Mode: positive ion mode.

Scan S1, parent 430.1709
Strong: 234.114 [C13H16NO3+] 280.118 [C14H18NO5+]. Medium: 84.044 [C4H6NO+] 84.081 [C5H10N+] 86.098 98.056 110.070 120.081 [C8H10N+] 127.090 130.052 131.059 132.082 141.104 155.082 156.080 158.091 171.077 178.085 216.104 [C13H14NO2+] 262.109 [C14H16NO4+] 268.032. Weak: 136.040 [C7H6NO2+] 171.052 176.074 235.116 239.747 268.128 318.130.
Annotation: Ion C19H28NO10+, likely [M+H]+ of C19H27NO10; structure open. A better scan would help confirm this. RT 1.3 min.

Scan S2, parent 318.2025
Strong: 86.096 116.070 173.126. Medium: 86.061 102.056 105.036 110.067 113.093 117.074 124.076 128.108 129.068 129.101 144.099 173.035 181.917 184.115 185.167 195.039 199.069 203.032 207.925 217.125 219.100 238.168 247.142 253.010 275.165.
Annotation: Ion formula probably C14H28N3O5+. A better scan would help confirm this. Some main peaks are unassigned, so the spectrum may be mixed. RT 1.3 min.

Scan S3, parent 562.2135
Strong: 280.118 [C14H18NO5+]. Medium: 86.061 [C4H8NO+] 97.029 [C5H5O2+] 116.070 [C5H10NO2+] 120.081 [C8H10N+] 155.085 [C12H11+] 183.118 [C14H15+] 189.087 226.121 [C12H18O4+•] 234.110 252.124 [C13H18NO4+] 262.113 281.117 [C18H17O3+] 325.152 [C13H25O9+] 358.119 462.205. Weak: 115.038 [C5H7O3+] 173.093 178.091 229.106 [C11H17O5+] 237.980 295.130 306.113 [C19H16NO3+] 323.111 339.167 [C14H27O9+] 395.153 456.128 463.273.
Annotation: Ion formula probably C24H36NO14+. A better scan would help confirm this. RT 1.3 min.

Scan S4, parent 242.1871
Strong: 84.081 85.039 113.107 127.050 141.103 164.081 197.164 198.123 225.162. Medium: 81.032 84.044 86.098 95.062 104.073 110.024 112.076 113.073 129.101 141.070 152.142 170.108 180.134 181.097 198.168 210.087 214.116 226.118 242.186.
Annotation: Ion formula probably C12H24N3O2+. A better scan would help confirm this. RT 1.3 min.

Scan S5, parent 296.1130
Strong: 120.081 [C8H10N+ phenylalanine immonium] 130.065 [C9H8N+] 131.057 132.081 [C9H10N+] 152.056 [C4H10NO5+] 166.073 176.105 232.100 234.109 250.108 [C13H16NO4+]. Medium: 91.054 [C7H7+ benzyl/tropylium] 105.071 [C8H9+] 107.050 [C7H7O+] 117.073 119.074 [C8H9N+•] 128.071 [C6H10NO2+] 129.071 [C10H9+] 149.044 [C5H9O5+] 156.073 167.070 [C9H11O3+] 199.096 [C10H15O4+] 204.103 [C12H14NO2+] 216.106 233.100 251.115 [C13H17NO4+•] 252.130 262.105 280.119.
Annotation: Likely 2-[[(1R)-1-carboxy-2-phenylethyl]amino]pentanedioic acid, O=C(O)CCC(NC(Cc1ccccc1)C(=O)O)C(=O)O (C14H17NO6, [M+H]+). Likely class: Carboxylic acids and derivatives. RT 1.3 min.
Chance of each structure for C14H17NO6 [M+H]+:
- 2-[[(1R)-1-carboxy-2-phenylethyl]amino]pentanedioic acid, O=C(O)CCC(NC(Cc1ccccc1)C(=O)O)C(=O)O 0.76
- O=C(O)CCC(C(=O)O)N1C(=O)C2C3CCC(C3)C2C1=O 0.03
- something else 0.21

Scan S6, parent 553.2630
Strong: 127.088 [C6H11N2O+] 155.082 [C7H11N2O2+] 229.120. Medium: 142.050 [C6H8NO3+] 156.085 171.079 [C10H9N3+•] 172.081 268.124 [C7H18N5O6+] 311.171 325.151 372.187 [C15H26N5O6+] 383.192 [C17H27N4O6+] 399.185 [C12H27N6O9+] 422.203 [C19H28N5O6+] 496.231 [C23H34N3O9+] 553.256. Weak: 177.106 226.123 [C15H16NO+] 240.099 [C10H14N3O4+] 250.116 [C7H16N5O5+] 266.717 269.120 [C6H17N6O6+] 315.168 [C13H23N4O5+] 401.177 [C15H25N6O7+] 410.938 423.222 426.210 427.008.
Annotation: Ion formula probably C24H37N6O9+. RT 1.3 min.
Chance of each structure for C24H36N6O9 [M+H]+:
- NCC(=O)N1CCCC1C(=O)N1CC(O)CC1C(=O)NCC(=O)N1CCCC1C(=O)N1CC(O)CC1C(=O)O 0.32
- something else 0.68

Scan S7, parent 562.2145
Strong: 280.119 [C14H18NO5+]. Medium: 115.040 234.113 [C13H16NO3+] 244.100 252.127 262.105 281.120. Weak: 97.031 113.048 120.082 [C8H10N+] 131.058 166.085 178.081 181.103 189.089 190.084 235.111 [C17H15O+] 253.127 263.112 [C11H19O7+] 266.114 306.986 311.086 321.126 380.182 385.180 478.160 498.198 544.194.
Annotation: Ion formula probably C24H36NO14+. A better scan would help confirm this. RT 1.3 min.

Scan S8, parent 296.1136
Strong: 120.081 [C8H10N+] 232.096 234.113 [C13H16NO3+] 250.107 [C13H16NO4+]. Medium: 86.059 103.054 [C8H7+] 105.072 118.065 [C8H8N+] 119.072 130.069 131.057 132.084 136.076 [C8H10NO+] 136.937 156.079 158.105 160.076 [C10H10NO+] 162.091 [C10H12NO+] 168.083 176.106 186.093 196.075 [C13H10NO+] 204.103 [C12H14NO2+] 214.084 [C10H14O5+•] 216.106 262.106. Weak: 79.057 111.989.
Annotation: Ion C14H18NO6+, likely [M+H]+ of C14H17NO6; structure open. Likely class: Carboxylic acids and derivatives. RT 1.3 min.
Chance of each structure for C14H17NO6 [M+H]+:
- 2-[[(1R)-1-carboxy-2-phenylethyl]amino]pentanedioic acid, O=C(O)CCC(NC(Cc1ccccc1)C(=O)O)C(=O)O 0.34
- something else 0.66

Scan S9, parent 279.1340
Strong: 120.082 132.066 [C5H10NO3+]. Medium: 85.040 [C3H5N2O+] 86.061 [C4H8NO+] 88.039 [C3H6NO2+] 107.050 [C7H7O+] 110.075 123.090 127.088 [C6H11N2O+] 131.058 208.095 214.154. Weak: 87.027 91.054 [C7H7+] 130.072 136.076 [C8H10NO+] 138.067 145.064 147.103 [C7H15O3+] 162.137 165.977 174.055 [C10H8NO2+] 185.924 191.082 [C10H11N2O2+] 193.062 [C9H9N2O3+] 210.015 213.921 219.074.
Annotation: Likely NC(Cc1ccccc1)C(=O)N1CC(O)CC1C(=O)O or a close isomer (C14H18N2O4, [M+H]+). Likely class: Carboxylic acids and derivatives. RT 1.3 min.
Chance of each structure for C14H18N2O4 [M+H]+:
- NC(Cc1ccccc1)C(=O)N1CC(O)CC1C(=O)O 0.70
- something else 0.30

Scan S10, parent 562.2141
Strong: 280.119 [C14H18NO5+]. Medium: 234.111 281.119 412.159 498.198 [C23H32NO11+]. Weak: 97.030 120.079 132.066 [C5H10NO3+] 132.080 [C9H10N+] 133.051 134.054 162.092 167.074 167.093 169.054 218.126 241.143 244.093 252.126 262.108 [C14H16NO4+] 263.112 266.112 276.040 298.127 321.235 323.017 386.195 546.208.
Annotation: Ion formula probably C24H36NO14+. A better scan would help confirm this. RT 1.4 min.

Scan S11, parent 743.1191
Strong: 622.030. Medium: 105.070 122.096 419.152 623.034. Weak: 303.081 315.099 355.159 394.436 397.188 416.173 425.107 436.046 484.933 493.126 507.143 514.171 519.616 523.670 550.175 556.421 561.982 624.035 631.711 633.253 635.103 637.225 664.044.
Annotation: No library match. No formula scored well. Fragments with one fitting formula: 122.096 C8H12N+, 105.070 C8H9+. RT 1.4 min.

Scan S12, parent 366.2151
Strong: 110.072 [C5H8N3+] 223.153. Medium: 83.062 84.079 111.078 130.056 140.068 150.022 152.019 152.057 [C5H6N5O+] 162.021 167.096 172.958 178.134 [C10H16N3+] 191.091 194.029 195.115 198.001 201.032 211.144 [C11H19N2O2+] 214.021 228.040 229.157 [C14H19N3+•] 237.903 251.147 262.916 299.846 311.142.
Annotation: Ion C17H28N5O4+, likely [M+H]+ of C17H27N5O4; structure open. A better scan would help confirm this. RT 1.5 min.
Chance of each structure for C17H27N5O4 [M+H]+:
- CCC(C)C(NC(=O)C(N)Cc1cnc[nH]1)C(=O)N1CCCC1C(=O)O 0.12
- CC(C)CC(NC(=O)C(N)Cc1cnc[nH]1)C(=O)N1CCCC1C(=O)O 0.12
- something else 0.76

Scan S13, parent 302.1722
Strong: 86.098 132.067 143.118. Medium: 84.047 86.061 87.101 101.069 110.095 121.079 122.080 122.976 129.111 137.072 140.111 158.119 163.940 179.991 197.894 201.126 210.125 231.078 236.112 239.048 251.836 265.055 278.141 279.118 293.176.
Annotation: Ion formula probably C13H24N3O5+. A better scan would help confirm this. Some main peaks are unassigned, so the spectrum may be mixed. RT 1.5 min.

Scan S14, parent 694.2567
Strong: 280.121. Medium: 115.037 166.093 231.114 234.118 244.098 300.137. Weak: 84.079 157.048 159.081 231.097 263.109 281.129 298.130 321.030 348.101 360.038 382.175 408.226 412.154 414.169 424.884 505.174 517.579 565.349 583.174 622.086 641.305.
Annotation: Ion formula probably C29H44NO18+. A better scan would help confirm this. RT 1.5 min.

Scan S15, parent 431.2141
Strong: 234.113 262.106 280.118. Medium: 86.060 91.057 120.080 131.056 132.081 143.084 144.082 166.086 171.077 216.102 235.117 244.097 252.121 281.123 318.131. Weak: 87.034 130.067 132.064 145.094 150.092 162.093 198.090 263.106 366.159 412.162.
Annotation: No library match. No formula scored well. Fragments with one fitting formula: 150.092 C9H12NO+, 144.082 C10H10N+, 132.081 C9H10N+, 120.080 C8H10N+, 86.060 C4H8NO+. RT 1.5 min.

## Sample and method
Organism or sample type: Bacteroides caccae
Mass spectrometer: maXis
Time: 72 h anaerobic incubation
Medium: fecal culture medium with bile salts
Strain: Bacteroides caccae CL03T12C61
Method: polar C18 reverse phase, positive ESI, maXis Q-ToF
Extract: methanol
Material: bacterial culture
Title: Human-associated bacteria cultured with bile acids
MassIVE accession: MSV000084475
